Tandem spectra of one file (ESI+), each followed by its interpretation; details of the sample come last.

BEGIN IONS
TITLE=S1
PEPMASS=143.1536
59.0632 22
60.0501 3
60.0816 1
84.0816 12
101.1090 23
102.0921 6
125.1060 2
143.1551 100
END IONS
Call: Ion formula probably C8H19N2+. This ion alone may not settle the call. Eluted at 90 s.

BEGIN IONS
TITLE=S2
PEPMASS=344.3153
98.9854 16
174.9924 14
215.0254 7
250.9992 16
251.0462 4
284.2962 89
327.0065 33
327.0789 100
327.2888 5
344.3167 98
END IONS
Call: Likely formula C20H41NO3 ([M+H]+, ion C20H42NO3+). Eluted at 90 s.

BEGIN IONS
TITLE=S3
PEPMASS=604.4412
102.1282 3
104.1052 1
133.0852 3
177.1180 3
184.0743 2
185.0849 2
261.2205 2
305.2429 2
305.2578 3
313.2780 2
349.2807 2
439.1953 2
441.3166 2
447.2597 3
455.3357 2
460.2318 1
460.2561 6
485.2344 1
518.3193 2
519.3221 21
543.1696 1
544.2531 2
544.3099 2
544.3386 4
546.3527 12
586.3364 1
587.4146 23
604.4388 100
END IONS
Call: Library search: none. Formula: undetermined. Losses from the precursor: NH3 to 587.4146. By mass alone: 102.1282 C6H16N+. Eluted at 92 s.

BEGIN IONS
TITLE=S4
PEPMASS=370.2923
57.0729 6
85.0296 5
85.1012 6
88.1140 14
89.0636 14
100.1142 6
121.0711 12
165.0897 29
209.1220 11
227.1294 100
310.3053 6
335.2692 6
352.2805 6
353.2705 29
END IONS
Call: Likely formula C21H36O4 ([M+NH4]+, ion C21H40NO4+). This scan alone may not settle the call. Confidence 0.83. Eluted at 93 s.
Structure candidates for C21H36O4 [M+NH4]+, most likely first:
CCCCCCC(C)(C)c1ccc(OCCOCCOCCO)cc1, p=24%
none of these, p=76%
Fragment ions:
85.0296 = C4H5O2+
85.1012 = C6H13+
227.1294 = C12H19O4+ (C9H21N lost)
353.2705 = C21H37O4+ (NH3 lost)

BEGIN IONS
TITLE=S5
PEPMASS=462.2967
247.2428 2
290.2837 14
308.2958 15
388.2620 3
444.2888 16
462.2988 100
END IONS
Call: Tentatively the lipid LPE O-18:3 (C23H44NO6P, [M+H]+). This ion alone may not settle the call. Confidence 0.68. Eluted at 96 s.
Fragment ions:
247.2428 = C18H31+
290.2837 = C20H36N+ (C3H9O6P lost)
308.2958 = C20H38NO+ (C3H7O5P lost)
388.2620 = C20H39NO4P+ (C3H6O2 lost)
444.2888 = C23H43NO5P+ (H2O lost)
462.2988 = C23H45NO6P+ (precursor)

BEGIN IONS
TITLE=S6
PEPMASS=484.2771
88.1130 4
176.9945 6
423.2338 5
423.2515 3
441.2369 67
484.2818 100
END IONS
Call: Likely the lipid LPE O-18:3 (C23H44NO6P, [M+Na]+). Confidence 0.72. Eluted at 96 s.
Fragment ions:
88.1130 = C5H14N+
441.2369 = C21H39NaO6P+ (C2H5N lost)
484.2818 = C23H44NNaO6P+ (precursor)

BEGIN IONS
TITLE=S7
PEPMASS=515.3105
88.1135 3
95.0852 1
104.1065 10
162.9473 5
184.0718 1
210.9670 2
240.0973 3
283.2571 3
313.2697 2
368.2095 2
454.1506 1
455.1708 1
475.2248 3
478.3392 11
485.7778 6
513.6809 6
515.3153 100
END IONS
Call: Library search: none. Formula: undetermined. By mass alone: 104.1065 C5H14NO+, 95.0852 C7H11+. Often a marker: 104.1065 (choline); isomers are possible. Eluted at 96 s.

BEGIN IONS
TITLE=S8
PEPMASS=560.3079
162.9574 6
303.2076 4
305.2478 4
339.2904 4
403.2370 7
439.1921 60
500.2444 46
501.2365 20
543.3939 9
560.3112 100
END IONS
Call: Ion formula probably C26H52KNO7P+. Eluted at 97 s.

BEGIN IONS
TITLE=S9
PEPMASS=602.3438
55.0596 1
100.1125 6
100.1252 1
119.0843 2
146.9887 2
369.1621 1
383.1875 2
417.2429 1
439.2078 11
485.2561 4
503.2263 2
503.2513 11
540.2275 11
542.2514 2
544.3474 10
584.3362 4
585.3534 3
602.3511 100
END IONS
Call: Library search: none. Formula: undetermined. Losses from the precursor: H2O to 584.3362. By mass alone: 100.1125 C6H14N+. Eluted at 97 s.

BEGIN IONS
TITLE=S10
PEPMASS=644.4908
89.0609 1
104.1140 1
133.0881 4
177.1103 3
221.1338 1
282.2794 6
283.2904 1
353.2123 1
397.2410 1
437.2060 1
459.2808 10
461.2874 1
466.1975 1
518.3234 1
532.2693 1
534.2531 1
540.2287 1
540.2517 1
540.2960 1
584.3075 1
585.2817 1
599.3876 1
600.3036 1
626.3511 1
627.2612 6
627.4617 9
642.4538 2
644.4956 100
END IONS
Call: Ion formula probably C32H70NO11+. Eluted at 97 s.

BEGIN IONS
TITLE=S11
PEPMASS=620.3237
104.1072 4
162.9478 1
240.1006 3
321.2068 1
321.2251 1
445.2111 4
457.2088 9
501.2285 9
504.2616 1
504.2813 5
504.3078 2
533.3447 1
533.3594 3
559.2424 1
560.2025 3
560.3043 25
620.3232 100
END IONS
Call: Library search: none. Formula: undetermined. Losses from the precursor: C2H4O2 to 560.3043. By mass alone: 104.1072 C5H14NO+. Eluted at 110 s.

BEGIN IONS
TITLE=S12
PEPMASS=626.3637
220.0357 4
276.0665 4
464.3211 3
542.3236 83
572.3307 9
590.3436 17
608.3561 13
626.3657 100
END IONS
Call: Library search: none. Formula: undetermined. Losses from the precursor: H2O to 608.3561, 2 H2O to 590.3436. Eluted at 111 s.

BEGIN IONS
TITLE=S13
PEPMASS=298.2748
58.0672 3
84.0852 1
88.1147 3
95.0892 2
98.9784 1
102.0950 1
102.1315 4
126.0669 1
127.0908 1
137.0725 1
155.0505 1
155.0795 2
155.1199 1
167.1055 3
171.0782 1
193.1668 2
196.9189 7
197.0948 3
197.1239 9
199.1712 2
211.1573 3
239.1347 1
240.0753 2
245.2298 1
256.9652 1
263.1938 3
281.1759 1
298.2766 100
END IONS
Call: Composition C18H36NO2+; not identified further. This scan alone may not settle the call. Eluted at 111 s.

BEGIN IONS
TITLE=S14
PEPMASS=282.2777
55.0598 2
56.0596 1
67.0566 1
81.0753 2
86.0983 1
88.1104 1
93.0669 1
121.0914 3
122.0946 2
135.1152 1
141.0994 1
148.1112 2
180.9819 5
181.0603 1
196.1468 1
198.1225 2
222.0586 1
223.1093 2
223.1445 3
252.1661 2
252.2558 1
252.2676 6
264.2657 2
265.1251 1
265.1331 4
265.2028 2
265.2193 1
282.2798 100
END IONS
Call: Ion formula probably C18H36NO+. Eluted at 114 s.

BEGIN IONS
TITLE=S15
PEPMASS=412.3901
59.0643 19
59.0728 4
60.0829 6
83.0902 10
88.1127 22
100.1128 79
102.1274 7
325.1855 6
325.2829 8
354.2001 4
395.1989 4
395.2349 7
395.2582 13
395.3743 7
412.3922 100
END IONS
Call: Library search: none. Candidate ion formulas, none certain: C29H50N+ (score 0.23, explains 33%). By mass alone: 102.1274 C6H16N+, 100.1128 C6H14N+, 88.1127 C5H14N+. Eluted at 115 s.

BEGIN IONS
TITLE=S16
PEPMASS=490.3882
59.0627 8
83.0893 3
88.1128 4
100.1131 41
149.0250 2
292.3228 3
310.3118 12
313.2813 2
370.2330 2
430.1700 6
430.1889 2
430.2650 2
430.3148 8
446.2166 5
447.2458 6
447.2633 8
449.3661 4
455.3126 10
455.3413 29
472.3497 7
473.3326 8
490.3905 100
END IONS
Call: Ion formula probably C30H52NO4+. Eluted at 115 s.

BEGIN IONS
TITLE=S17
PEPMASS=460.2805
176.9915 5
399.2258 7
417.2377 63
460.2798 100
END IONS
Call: Tentatively the lipid LPE O-16:1 (C21H44NO6P, [M+Na]+). Confidence 0.54. Eluted at 118 s.
Fragment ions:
176.9915 = C3H7NaO5P+
399.2258 = C19H37NaO5P+ (C2H7NO lost)
417.2377 = C19H39NaO6P+ (C2H5N lost)
460.2798 = C21H44NNaO6P+ (precursor)

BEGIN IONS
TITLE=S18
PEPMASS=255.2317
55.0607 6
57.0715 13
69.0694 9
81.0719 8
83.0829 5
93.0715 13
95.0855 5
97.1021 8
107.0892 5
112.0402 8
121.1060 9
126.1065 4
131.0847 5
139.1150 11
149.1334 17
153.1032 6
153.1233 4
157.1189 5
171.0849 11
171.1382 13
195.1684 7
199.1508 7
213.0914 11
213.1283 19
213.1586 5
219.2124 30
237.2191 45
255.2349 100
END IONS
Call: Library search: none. Formula: undetermined. Losses from the precursor: 2 H2O to 219.2124. By mass alone: 97.1021 C7H13+, 95.0855 C7H11+, 69.0694 C5H9+. Eluted at 124 s.

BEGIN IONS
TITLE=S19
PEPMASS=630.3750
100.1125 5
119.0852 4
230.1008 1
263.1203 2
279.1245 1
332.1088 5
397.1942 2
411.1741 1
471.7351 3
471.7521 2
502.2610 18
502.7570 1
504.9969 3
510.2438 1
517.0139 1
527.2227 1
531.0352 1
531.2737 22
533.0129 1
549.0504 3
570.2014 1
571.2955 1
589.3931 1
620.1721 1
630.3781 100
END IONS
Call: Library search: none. Formula: undetermined. By mass alone: 119.0852 C9H11+, 100.1125 C6H14N+. Eluted at 128 s.

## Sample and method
Source: Mus musculus
Study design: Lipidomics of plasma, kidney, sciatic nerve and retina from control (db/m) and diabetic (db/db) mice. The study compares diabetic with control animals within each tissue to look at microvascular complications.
Sample: enos background: +/+; material: sciatic nerve; health: diabetic; genotype: db/db
Title: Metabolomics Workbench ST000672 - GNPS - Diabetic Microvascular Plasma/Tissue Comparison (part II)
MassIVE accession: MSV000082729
